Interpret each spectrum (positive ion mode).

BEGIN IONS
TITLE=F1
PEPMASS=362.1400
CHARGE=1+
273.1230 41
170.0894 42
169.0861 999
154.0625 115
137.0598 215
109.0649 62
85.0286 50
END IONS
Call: Low-mass fragments fit 109.0649 C7H9O+, 85.0286 C4H5O2+. Retention 139 s.

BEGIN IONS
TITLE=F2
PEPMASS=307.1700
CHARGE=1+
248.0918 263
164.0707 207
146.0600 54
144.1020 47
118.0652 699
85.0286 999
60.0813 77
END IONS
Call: Low-mass fragments fit 118.0652 C8H8N+, 85.0286 C4H5O2+, 60.0813 C3H10N+. Commonly read as 85.0286 (the acylcarnitine marker), though other structures fit. Retention 139 s.

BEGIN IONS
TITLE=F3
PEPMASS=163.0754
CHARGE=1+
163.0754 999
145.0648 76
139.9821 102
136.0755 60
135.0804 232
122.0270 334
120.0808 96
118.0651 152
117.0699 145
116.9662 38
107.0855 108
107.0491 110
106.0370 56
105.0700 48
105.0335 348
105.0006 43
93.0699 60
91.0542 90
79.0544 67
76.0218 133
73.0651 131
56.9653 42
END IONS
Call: Mass differences fit H2O to 145.0648, CO to 135.0804, CH2O2 to 117.0699. Low-mass fragments fit 118.0651 C8H8N+, 117.0699 C9H9+, 107.0855 C8H11+, 105.0700 C8H9+, 93.0699 C7H9+, 91.0542 C7H7+, 79.0544 C6H7+. Commonly read as 91.0542 (benzyl or tropylium), though other structures fit. Retention 140 s.

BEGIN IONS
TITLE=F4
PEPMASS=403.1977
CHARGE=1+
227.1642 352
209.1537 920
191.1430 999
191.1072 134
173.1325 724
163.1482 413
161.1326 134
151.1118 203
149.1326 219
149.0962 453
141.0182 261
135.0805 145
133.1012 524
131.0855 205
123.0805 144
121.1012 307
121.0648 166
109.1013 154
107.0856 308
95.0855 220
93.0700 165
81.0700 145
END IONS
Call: C19H31O9+; most likely C19H30O9 as [M+H]+. No structure assigned. Retention 140 s.
Peak assignments: 227.1642: C13H23O3+; 209.1537: C13H21O2+; 191.1430: C13H19O+; 191.1072: C12H15O2+; 173.1325: C13H17+; 163.1482: C12H19+; 161.1326: C12H17+; 151.1118: C10H15O+; 149.1326: C11H17+; 149.0962: C10H13O+; 141.0182: C6H5O4+; 135.0805: C9H11O+; 133.1012: C10H13+; 131.0855: C10H11+; 123.0805: C8H11O+; 121.1012: C9H13+; 121.0648: C8H9O+; 109.1013: C8H13+; 107.0856: C8H11+; 95.0855: C7H11+; 93.0700: C7H9+; 81.0700: C6H9+

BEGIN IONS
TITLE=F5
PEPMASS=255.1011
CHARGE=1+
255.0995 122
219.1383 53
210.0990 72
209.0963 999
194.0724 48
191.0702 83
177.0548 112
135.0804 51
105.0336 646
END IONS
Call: [M+H]+ of C16H14O3, probably Ketoprofen, CC(C(=O)O)c1cccc(C(=O)c2ccccc2)c1. Class: Benzene and substituted derivatives. Retention 141 s.
Peak assignments: 255.0995: C16H15O3+ (precursor); 209.0963: C15H13O+; 191.0702: C11H11O3+; 177.0548: C10H9O3+ from *C(=O)c1cccc(C(C)C(=O)O)c1; 135.0804: C9H11O+; 105.0336: C7H5O+ benzoyl
Candidates for C16H14O3 [M+H]+, with the chance of each: Ketoprofen, CC(C(=O)O)c1cccc(C(=O)c2ccccc2)c1 (71%); not listed (29%)

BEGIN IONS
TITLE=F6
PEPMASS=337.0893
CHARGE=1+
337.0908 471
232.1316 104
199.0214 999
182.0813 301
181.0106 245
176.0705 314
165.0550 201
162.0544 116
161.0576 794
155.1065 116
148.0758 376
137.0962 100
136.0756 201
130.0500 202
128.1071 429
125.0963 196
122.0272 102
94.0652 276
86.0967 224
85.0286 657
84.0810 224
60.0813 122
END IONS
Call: Mass differences fit C6H8O6 to 161.0576. Low-mass fragments fit 137.0962 C9H13O+, 130.0500 C5H8NO3+, 125.0963 C8H13O+, 94.0652 C6H8N+, 86.0967 C5H12N+, 85.0286 C4H5O2+, 84.0810 C5H10N+, 60.0813 C3H10N+. Commonly read as 86.0967 (leucine or isoleucine immonium), 85.0286 (the acylcarnitine marker), 84.0810 (lysine or pipecolate immonium), though other structures fit. Retention 142 s.

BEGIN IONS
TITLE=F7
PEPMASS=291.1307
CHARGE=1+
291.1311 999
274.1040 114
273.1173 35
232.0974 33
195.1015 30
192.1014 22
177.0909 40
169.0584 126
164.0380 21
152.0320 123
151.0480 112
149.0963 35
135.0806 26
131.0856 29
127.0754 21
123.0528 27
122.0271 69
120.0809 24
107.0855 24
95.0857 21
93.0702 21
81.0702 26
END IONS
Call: C13H20N2NaO4+; most likely C13H20N2O4 as [M+Na]+. No structure assigned. Retention 143 s.
Peak assignments: 291.1311: C13H20N2NaO4+ (precursor); 274.1040: C13H17NNaO4+; 232.0974: C13H14NO3+; 195.1015: C11H15O3+; 192.1014: C11H14NO2+; 177.0909: C11H13O2+; 169.0584: C5H10N2NaO3+; 152.0320: C5H7NNaO3+; 151.0480: C5H8N2NaO2+; 149.0963: C10H13O+; 135.0806: C9H11O+; 131.0856: C10H11+; 127.0754: C7H11O2+; 123.0528: C4H8N2NaO+; 120.0809: C8H10N+; 107.0855: C8H11+; 95.0857: C7H11+; 93.0702: C7H9+; 81.0702: C6H9+

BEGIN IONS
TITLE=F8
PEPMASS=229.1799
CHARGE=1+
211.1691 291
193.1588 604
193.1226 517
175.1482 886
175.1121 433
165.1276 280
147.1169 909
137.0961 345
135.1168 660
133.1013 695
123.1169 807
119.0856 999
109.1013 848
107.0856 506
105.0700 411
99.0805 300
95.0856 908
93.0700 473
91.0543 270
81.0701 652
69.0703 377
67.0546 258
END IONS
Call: Mass differences fit H2O to 211.1691, 2 H2O to 193.1588, 3 H2O to 175.1482. Low-mass fragments fit 123.1169 C9H15+, 109.1013 C8H13+, 95.0856 C7H11+, 81.0701 C6H9+, 69.0703 C5H9+, 67.0546 C5H7+. Retention 145 s.

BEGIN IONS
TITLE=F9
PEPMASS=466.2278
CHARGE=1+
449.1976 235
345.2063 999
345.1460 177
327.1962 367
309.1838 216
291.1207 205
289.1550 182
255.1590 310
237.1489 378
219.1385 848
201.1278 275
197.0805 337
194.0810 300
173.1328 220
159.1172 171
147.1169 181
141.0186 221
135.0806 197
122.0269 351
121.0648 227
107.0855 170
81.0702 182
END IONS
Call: C24H36NO6S+; most likely C24H35NO6S as [M+H]+. No structure assigned. This scan alone may not settle the call. Retention 146 s.
Peak assignments: 449.1976: C24H33O6S+; 345.2063: C21H29O4+; 327.1962: C21H27O3+; 309.1838: C21H25O2+; 255.1590: C14H23O4+; 237.1489: C14H21O3+; 219.1385: C14H19O2+; 201.1278: C14H17O+; 197.0805: C10H13O4+; 194.0810: C10H12NO3+; 173.1328: C13H17+; 159.1172: C12H15+; 147.1169: C11H15+; 141.0186: C6H5O4+; 135.0806: C9H11O+; 122.0269: C3H8NO2S+; 121.0648: C8H9O+; 107.0855: C8H11+; 81.0702: C6H9+

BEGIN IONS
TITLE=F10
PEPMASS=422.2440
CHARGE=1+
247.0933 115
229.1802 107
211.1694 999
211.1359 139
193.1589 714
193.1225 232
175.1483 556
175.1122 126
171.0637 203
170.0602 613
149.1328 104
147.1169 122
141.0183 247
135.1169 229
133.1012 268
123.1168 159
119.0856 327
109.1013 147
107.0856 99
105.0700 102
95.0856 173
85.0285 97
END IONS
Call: Tentative formulas, best first: C25H32N3O3+, score 0.60. The first would be C25H31N3O3 as [M+H]+. Under C25H32N3O3+: fragment formulas: 229.1802 C13H25O3+, 211.1694 C13H23O2+, 193.1589 C13H21O+, 193.1225 C12H17O2+, 175.1483 C13H19+, 175.1122 C12H15O+, 170.0602 C11H8NO+, 149.1328 C11H17+, 147.1169 C11H15+, 135.1169 C10H15+, 133.1012 C10H13+, 123.1168 C9H15+, 119.0856 C9H11+, 109.1013 C8H13+, 107.0856 C8H11+, 105.0700 C8H9+, 95.0856 C7H11+, 85.0285 C4H5O2+. Retention 146 s.

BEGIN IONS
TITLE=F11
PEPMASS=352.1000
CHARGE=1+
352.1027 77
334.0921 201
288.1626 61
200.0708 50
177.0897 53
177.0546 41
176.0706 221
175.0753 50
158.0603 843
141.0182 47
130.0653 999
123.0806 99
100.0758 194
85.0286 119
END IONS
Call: Low-mass fragments fit 130.0653 C9H8N+, 123.0806 C8H11O+, 85.0286 C4H5O2+. Commonly read as 130.0653 (indole methylene), though other structures fit. Tentative formulas, best first: C12H22N3O5S2+, score 0.11. Retention 147 s.

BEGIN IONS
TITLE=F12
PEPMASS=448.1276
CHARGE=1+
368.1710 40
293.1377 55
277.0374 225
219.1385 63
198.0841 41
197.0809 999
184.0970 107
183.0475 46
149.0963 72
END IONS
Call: Tentative formulas, best first: C18H26NO10S+, score 0.53. Under C18H26NO10S+: fragments: 368.1710 C18H26NO7+, 293.1377 C16H21O5+, 277.0374 C10H13O7S+, 219.1385 C14H19O2+, 197.0809 C10H13O4+, 184.0970 C9H14NO3+, 183.0475 C9H11O2S+, 149.0963 C10H13O+. Retention 147 s.

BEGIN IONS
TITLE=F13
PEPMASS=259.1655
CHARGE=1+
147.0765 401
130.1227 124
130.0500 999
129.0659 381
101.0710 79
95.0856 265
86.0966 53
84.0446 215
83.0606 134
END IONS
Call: [M+H]+ of C12H22N2O4; a weak lead is 4-methylhexanoylglutamine, CCC(C)CCC(=O)NC(CCC(N)=O)C(=O)O or something close to it. Class: Carboxylic acids and derivatives. Retention 149 s.
Peak assignments: 147.0765: C5H11N2O3+; 130.1227: C7H16NO+; 130.0500: C5H8NO3+; 129.0659: C5H9N2O2+; 101.0710: C4H9N2O+; 95.0856: C7H11+; 86.0966: C5H12N+; 84.0446: C4H6NO+; 83.0606: C4H7N2+
Candidates for C12H22N2O4 [M+H]+, with the chance of each: Gln-C7:0, CCCCCCC(=O)NC(CCC(N)=O)C(=O)O (30%); 4-methylhexanoylglutamine, CCC(C)CCC(=O)NC(CCC(N)=O)C(=O)O (14%); CC(C)CCCC(=O)NC(CCC(N)=O)C(=O)O (in silico) (4%); not listed (52%)

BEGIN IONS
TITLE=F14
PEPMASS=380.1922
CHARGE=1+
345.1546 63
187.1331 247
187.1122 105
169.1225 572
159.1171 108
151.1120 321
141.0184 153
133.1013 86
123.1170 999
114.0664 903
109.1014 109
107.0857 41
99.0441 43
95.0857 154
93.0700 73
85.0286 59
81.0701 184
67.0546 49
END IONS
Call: C16H30NO9+; most likely C16H26O9 as [M+NH4]+. No structure assigned. This scan alone may not settle the call. Retention 151 s.
Peak assignments: 345.1546: C16H25O8+; 187.1331: C10H19O3+; 187.1122: C13H15O+; 169.1225: C10H17O2+; 159.1171: C12H15+; 151.1120: C10H15O+; 141.0184: C6H5O4+; 133.1013: C10H13+; 123.1170: C9H15+; 109.1014: C8H13+; 107.0857: C8H11+; 99.0441: C5H7O2+; 95.0857: C7H11+; 93.0700: C7H9+; 85.0286: C4H5O2+; 81.0701: C6H9+; 67.0546: C5H7+

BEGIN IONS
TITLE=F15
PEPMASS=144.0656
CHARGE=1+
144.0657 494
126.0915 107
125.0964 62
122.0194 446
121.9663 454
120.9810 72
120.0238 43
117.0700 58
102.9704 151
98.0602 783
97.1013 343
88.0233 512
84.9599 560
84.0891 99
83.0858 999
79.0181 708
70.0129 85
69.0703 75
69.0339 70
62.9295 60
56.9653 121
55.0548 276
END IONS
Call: C6H10NO3+; most likely C6H9NO3 as [M+H]+. No structure assigned. Much of the strong signal is not assigned to this ion. Retention 152 s.

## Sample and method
Organism or sample type: Homo sapiens
Acquired on: Q Exactive
Preparation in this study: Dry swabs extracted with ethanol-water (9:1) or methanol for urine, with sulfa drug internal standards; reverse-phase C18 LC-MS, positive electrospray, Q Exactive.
Sample metadata: method: C18 positive ESI, Q Exactive; material: urine; extract: methanol; clinical group: healthy
Data set: Amerindians UrbanizationGradient
